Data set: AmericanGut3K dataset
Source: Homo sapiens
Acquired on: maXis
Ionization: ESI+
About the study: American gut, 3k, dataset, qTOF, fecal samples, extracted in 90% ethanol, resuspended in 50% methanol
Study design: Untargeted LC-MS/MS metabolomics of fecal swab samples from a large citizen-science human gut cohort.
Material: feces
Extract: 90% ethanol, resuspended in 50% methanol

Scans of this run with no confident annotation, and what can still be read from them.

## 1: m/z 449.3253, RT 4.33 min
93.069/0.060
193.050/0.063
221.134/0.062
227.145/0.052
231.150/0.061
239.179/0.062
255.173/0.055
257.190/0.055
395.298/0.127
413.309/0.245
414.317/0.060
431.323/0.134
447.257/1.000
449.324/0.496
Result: Tentative composition C27H45O5+. This scan alone may not settle the call.

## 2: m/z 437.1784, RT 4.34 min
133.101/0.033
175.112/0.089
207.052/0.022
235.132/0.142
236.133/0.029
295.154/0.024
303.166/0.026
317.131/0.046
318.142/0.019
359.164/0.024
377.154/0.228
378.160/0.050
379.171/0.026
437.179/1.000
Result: Ion formula C20H30NaO9+; adduct and structure open. This scan alone may not settle the call.

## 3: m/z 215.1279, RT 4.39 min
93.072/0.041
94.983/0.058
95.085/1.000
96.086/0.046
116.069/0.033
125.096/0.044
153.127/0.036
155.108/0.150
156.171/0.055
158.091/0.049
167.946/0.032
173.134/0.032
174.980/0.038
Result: Losses from the precursor: C2H4O2 to 155.108. Ion C11H19O4+, likely [M+H]+ of C11H18O4; structure open. This scan alone may not settle the call.

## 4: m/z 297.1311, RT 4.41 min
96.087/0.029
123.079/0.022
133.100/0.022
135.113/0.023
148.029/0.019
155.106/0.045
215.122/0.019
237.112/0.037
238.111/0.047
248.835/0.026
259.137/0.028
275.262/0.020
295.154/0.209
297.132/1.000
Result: Ion formula C13H22NaO6+; adduct and structure open. This scan alone may not settle the call.

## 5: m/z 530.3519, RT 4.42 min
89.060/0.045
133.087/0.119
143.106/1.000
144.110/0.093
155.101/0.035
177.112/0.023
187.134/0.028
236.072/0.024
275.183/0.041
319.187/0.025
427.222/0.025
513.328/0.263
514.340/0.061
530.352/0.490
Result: Ion C24H52NO11+, likely [M+NH4]+ of C24H48O11; structure open. Likely class: Fatty Acyls. This scan alone may not settle the call.
Structure candidates for C24H48O11 [M+NH4]+, most likely first: CCCCCC(=O)OCCOCCOCCOCCOCCOCCOCCOCCOCCO (0.35); CCC(C)CC(=O)OCCOCCOCCOCCOCCOCCOCCOCCOCCO (in silico) (0.05); something else (0.60)

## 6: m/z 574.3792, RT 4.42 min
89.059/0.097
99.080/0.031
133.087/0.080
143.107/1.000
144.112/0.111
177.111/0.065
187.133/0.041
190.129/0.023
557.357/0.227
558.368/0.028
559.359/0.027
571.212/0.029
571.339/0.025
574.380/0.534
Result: Fragment formulas: 187.133 C10H19O3+, 177.111 C8H17O4+, 143.107 C8H15O2+, 89.059 C4H9O2+. [M+NH4]+ of C26H52O12; best candidate, uncertain: CCCCCC(=O)OCCOCCOCCOCCOCCOCCOCCOCCOCCOCCO. Likely class: Fatty Acyls.
Structure candidates for C26H52O12 [M+NH4]+, most likely first: CCCCCC(=O)OCCOCCOCCOCCOCCOCCOCCOCCOCCOCCO (0.68); CCC(C)(C)C(=O)OCCOCCOCCOCCOCCOCCOCCOCCOCCOCCO (0.04); something else (0.28)

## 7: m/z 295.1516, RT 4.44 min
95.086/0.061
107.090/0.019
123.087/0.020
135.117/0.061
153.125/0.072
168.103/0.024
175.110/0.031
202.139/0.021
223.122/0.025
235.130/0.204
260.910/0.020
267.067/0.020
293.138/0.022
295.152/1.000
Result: Losses from the precursor: C2H4O2 to 235.130. Assigned ions: 235.130 C12H20NaO3+, 153.125 C8H18NaO+, 95.086 C7H11+. Ion C14H24NaO5+, likely [M+Na]+ of C14H24O5; structure open.
Structure candidates for C14H24O5 [M+Na]+, most likely first: CC(=O)OC1CC(C(C)(C)O)C(OC(C)=O)CC1C (0.29); CC(=O)OCC(C)(OC(C)=O)C1CCC(CO)CC1 (in silico) (0.04); something else (0.67)

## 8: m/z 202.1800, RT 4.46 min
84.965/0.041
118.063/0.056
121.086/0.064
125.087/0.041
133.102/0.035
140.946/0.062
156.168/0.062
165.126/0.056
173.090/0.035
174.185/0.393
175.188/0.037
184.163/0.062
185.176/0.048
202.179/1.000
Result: Losses from the precursor: CO to 174.185. Tentative composition C11H24NO2+.

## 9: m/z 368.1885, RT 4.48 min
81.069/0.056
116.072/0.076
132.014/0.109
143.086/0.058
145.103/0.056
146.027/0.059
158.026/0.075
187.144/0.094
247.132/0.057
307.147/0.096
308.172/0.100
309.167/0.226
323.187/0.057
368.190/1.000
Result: Tentative composition C19H30NO4S+. This scan alone may not settle the call.

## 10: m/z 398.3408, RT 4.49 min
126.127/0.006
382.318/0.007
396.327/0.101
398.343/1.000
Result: Ion formula C27H44NO+; adduct and structure open. This scan alone may not settle the call.

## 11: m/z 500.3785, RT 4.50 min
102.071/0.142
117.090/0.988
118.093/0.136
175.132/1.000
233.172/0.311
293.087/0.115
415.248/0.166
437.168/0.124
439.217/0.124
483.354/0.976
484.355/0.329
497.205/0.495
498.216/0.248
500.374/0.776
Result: No annotation.

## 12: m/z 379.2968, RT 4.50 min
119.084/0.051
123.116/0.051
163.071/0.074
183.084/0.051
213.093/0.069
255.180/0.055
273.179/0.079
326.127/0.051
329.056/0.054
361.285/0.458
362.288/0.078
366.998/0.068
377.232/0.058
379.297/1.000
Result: Losses from the precursor: H2O to 361.285. Tentative composition C22H39N2O3+. This scan alone may not settle the call.

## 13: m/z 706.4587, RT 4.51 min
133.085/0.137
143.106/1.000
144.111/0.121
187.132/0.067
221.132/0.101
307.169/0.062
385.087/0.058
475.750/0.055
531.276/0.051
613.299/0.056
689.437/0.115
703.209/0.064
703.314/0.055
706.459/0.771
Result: Tentative composition C32H68NO15+. This scan alone may not settle the call.

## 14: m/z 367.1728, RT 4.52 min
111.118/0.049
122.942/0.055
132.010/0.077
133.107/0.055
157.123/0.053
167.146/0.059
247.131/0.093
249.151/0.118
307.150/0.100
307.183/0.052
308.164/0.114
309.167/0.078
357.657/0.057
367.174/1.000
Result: Losses from the precursor: C2H4O2 to 307.150. Peaks explained: 307.150 C15H24NaO5+, 157.123 C9H17O2+. Tentative composition C17H28NaO7+.

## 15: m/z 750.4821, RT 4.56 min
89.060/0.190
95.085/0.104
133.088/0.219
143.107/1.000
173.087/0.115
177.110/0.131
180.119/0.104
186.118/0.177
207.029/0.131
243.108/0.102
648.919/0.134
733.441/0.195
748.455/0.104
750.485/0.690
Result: Tentative composition C34H72NO16+. This scan alone may not settle the call.

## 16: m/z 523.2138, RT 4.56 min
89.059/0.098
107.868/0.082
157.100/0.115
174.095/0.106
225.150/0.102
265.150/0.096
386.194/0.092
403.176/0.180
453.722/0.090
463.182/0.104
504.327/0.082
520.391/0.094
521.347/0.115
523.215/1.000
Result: Tentative composition C24H36NaO11+. This scan alone may not settle the call.

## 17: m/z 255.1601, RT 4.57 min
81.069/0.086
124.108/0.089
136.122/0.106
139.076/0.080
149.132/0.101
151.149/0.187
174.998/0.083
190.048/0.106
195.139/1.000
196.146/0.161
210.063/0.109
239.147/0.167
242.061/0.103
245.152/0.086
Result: Losses from the precursor: C2H4O2 to 195.139. Tentative composition C14H23O4+. This scan alone may not settle the call.

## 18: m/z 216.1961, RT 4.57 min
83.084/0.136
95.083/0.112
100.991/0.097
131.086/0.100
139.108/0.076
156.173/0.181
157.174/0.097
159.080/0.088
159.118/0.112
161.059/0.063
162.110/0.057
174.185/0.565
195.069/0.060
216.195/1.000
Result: Losses from the precursor: C2H2O to 174.185. Tentative composition C12H26NO2+.

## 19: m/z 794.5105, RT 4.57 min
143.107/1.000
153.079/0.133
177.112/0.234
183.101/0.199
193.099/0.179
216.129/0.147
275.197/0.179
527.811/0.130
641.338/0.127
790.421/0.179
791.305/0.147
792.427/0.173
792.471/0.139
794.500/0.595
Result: By mass alone: 143.107 C8H15O2+.

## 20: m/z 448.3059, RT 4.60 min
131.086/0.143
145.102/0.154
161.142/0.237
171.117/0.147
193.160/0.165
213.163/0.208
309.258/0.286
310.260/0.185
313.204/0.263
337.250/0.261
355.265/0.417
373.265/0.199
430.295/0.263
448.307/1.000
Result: Losses from the precursor: H2O to 430.295. Fragment formulas: 430.295 C26H40NO4+, 309.258 C23H33+. Ion formula C26H42NO5+; adduct and structure open.

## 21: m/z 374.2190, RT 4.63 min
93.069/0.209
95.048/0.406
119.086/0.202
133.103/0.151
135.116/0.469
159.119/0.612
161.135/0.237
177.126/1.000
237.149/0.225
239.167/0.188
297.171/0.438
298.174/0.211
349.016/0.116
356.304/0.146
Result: Tentative composition C18H32NO7+. This scan alone may not settle the call.

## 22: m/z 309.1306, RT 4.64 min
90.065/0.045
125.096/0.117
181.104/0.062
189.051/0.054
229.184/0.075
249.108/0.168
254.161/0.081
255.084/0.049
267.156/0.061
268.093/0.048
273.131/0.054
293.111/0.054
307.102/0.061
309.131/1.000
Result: Losses from the precursor: C2H4O2 to 249.108. Peaks explained: 249.108 C12H18NaO4+, 125.096 C8H13O+. Tentative composition C14H22NaO6+.

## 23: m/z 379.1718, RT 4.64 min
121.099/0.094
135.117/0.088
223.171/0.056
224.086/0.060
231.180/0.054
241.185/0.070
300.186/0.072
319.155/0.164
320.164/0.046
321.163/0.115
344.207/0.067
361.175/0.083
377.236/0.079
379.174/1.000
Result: Ion formula C18H28NaO7+; adduct and structure open. This scan alone may not settle the call.

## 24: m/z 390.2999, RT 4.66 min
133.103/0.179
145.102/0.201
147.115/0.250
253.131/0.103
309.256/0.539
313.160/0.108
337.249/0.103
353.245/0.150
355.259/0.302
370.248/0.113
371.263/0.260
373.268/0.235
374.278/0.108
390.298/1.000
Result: Ion formula C24H40NO3+; adduct and structure open.

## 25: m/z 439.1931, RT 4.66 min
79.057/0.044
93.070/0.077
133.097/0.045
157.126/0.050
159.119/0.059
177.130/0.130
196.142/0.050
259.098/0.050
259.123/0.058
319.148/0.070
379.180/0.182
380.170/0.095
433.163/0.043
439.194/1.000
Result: Tentative composition C20H32NaO9+. This scan alone may not settle the call.

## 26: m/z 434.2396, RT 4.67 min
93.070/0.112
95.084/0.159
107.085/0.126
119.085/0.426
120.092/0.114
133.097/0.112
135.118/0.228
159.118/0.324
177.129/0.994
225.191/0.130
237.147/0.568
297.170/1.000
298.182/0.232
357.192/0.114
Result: Tentative composition C20H36NO9+. This scan alone may not settle the call.

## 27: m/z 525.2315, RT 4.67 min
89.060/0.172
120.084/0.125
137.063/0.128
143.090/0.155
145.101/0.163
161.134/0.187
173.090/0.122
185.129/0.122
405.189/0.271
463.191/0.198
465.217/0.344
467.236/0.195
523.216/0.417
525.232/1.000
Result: Tentative composition C24H38NaO11+. This scan alone may not settle the call.

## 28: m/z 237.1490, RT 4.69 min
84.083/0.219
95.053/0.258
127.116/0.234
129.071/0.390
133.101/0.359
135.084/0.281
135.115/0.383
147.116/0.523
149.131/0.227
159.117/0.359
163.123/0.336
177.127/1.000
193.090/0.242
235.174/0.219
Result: Losses from the precursor: C2H4O2 to 177.127. Assigned ions: 177.127 C12H17O+, 159.117 C12H15+, 147.116 C11H15+. Ion formula C14H21O3+; adduct and structure open.

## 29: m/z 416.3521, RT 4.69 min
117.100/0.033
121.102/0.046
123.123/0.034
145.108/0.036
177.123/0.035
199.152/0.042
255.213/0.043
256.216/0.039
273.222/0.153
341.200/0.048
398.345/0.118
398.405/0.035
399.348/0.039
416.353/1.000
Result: [M+H]+ of C27H45NO2; best candidate, uncertain: Tomatidine, CC1CCC2(NC1)OC1CC3C4CCC5CC(O)CCC5(C)C4CCC3(C)C1C2C.
